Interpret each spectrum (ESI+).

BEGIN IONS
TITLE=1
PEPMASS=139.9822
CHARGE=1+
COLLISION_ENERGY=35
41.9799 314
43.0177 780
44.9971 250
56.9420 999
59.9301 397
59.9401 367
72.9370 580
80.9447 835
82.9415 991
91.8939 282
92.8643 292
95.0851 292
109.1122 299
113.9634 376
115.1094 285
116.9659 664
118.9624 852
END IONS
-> Reads as inorganic or metal-containing ion. Confidence 0.80. Observed at 14.9 min.

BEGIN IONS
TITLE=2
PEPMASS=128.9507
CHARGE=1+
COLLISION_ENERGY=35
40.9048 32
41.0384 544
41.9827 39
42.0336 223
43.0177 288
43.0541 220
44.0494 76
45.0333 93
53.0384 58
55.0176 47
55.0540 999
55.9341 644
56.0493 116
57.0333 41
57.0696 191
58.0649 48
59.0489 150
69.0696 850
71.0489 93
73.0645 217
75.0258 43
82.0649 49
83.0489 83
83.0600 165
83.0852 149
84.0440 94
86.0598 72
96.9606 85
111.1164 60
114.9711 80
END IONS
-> Best ion formula, uncertain: C2H3Cl2O2+. This spectrum alone may not be enough to confirm it. Much of the strong signal is not assigned to this ion. The spectrum may be mixed. Observed at 15.0 min.

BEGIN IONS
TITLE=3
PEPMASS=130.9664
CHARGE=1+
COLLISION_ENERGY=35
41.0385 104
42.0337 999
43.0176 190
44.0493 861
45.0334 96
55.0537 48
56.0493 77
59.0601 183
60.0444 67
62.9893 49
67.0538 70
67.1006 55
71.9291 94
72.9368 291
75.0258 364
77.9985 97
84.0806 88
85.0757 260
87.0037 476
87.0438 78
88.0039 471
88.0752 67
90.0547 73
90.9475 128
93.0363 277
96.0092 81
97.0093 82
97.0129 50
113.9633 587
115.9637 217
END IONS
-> No formula scored well. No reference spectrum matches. The spectrum may be mixed. Observed at 14.9 min.

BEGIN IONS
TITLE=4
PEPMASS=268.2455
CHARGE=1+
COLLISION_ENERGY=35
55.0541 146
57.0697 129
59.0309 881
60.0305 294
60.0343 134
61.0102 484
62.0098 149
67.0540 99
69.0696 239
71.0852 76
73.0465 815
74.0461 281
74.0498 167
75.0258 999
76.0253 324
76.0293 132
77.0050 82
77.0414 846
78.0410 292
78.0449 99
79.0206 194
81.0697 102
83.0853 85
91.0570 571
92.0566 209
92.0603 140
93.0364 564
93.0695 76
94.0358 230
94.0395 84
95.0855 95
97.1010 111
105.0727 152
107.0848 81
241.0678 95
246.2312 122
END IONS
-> By mass alone: 67.0540 C5H7+, 57.0697 C4H9+, 55.0541 C4H7+. No formula scored well. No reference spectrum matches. Observed at 15.0 min.

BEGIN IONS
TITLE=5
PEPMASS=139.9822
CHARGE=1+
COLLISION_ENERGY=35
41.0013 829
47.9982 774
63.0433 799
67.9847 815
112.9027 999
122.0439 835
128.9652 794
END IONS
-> Reads as inorganic or metal-containing ion. This scan alone may not settle the call. Confidence 0.78. Observed at 14.9 min.

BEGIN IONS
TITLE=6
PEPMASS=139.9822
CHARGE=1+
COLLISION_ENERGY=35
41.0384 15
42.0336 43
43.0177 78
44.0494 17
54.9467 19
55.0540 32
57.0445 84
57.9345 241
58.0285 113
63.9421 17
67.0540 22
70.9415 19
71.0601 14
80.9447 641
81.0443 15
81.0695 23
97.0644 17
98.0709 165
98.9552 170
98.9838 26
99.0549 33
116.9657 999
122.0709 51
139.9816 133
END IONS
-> Reads as inorganic or metal-containing ion. Confidence 0.80. Observed at 15.0 min.

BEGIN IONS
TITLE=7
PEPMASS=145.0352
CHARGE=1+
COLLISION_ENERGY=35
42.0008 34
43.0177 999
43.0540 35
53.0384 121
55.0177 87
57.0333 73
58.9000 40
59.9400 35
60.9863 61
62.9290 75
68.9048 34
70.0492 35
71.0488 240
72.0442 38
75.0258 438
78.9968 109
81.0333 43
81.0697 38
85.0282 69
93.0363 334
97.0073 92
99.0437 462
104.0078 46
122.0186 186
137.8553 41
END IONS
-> By mass alone: 99.0437 C5H7O2+, 85.0282 C4H5O2+, 71.0488 C4H7O+, 55.0177 C3H3O+, 53.0384 C4H5+, 43.0177 C2H3O+. No formula scored well. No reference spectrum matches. The spectrum may be mixed. Observed at 14.9 min.

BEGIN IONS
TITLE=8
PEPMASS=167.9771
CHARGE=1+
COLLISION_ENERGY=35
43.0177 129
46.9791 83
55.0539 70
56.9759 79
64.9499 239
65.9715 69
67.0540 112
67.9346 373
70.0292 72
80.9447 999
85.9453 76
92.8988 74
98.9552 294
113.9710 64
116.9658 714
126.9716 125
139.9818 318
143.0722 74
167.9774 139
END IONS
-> Reads as inorganic or metal-containing ion. Confidence 0.80. Observed at 15.0 min.

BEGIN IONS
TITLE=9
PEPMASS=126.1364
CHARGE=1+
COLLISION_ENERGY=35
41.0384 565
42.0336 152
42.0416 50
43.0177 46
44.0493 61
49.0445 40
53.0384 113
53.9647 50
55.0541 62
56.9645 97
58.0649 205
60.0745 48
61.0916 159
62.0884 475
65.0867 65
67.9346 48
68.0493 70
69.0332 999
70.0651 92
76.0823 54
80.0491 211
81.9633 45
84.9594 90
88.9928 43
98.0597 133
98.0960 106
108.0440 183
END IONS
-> No formula scored well. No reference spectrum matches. The spectrum may be mixed. Observed at 14.9 min.

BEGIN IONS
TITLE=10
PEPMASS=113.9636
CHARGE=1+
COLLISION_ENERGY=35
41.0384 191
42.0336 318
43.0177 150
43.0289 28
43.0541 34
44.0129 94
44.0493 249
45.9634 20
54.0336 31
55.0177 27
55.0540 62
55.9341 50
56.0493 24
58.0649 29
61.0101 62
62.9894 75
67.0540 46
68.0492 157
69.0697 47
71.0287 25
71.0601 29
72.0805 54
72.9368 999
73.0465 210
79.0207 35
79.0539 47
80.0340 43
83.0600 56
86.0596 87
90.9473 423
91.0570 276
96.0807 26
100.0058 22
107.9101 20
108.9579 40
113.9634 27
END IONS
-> No formula scored well. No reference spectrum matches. Observed at 14.9 min.

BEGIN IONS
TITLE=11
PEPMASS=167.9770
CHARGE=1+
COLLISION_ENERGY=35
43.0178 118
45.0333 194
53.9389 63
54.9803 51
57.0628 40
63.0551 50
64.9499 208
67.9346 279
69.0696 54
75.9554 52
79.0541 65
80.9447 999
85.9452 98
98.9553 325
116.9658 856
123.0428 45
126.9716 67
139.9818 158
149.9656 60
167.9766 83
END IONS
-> Reads as inorganic or metal-containing ion. Confidence 0.80. Observed at 14.9 min.

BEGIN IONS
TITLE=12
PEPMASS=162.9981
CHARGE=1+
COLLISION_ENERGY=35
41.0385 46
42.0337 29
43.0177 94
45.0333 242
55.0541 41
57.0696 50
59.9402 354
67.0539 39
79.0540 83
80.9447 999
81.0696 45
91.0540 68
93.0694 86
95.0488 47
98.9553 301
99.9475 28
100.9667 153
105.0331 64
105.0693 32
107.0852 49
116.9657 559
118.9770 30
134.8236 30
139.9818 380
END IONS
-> Reads as inorganic or metal-containing ion. Confidence 0.80. Observed at 15.0 min.

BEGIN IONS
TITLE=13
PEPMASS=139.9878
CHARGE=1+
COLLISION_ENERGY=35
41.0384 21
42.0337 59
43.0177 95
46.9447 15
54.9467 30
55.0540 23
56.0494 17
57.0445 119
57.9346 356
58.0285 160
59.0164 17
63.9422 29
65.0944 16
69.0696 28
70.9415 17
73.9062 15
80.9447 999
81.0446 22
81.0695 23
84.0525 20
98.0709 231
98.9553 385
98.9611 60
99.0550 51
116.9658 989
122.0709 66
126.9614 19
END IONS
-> Reads as inorganic or metal-containing ion. Confidence 0.80. The spectrum may be mixed. Observed at 15.0 min.

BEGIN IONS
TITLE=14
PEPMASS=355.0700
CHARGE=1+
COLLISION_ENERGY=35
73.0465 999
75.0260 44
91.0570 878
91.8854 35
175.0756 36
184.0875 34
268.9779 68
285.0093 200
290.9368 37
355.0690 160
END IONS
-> Reads as siloxane background ion. Confidence 0.95. Observed at 14.9 min.

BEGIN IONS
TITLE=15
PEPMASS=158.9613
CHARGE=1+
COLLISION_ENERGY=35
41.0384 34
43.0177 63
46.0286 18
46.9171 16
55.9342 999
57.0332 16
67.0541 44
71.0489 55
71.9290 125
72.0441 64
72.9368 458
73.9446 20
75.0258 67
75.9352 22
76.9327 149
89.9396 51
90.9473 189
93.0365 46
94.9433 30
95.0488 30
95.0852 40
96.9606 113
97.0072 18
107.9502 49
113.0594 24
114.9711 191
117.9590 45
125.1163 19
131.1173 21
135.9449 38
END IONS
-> Reads as inorganic or metal-containing ion. Confidence 0.80. Observed at 14.9 min.

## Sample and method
Source: Homo sapiens
Instrument: Thermo Orbitrap Fusion Lumos Tribrid
This injection: material: bone marrow serum; clinical group: leukemia, short-term responder to CD19 CAR T therapy; method: reversed-phase positive; time: day 28 after CAR T infusion; treatment: CD19 CAR T cell therapy; outcome: Short term responders
Title: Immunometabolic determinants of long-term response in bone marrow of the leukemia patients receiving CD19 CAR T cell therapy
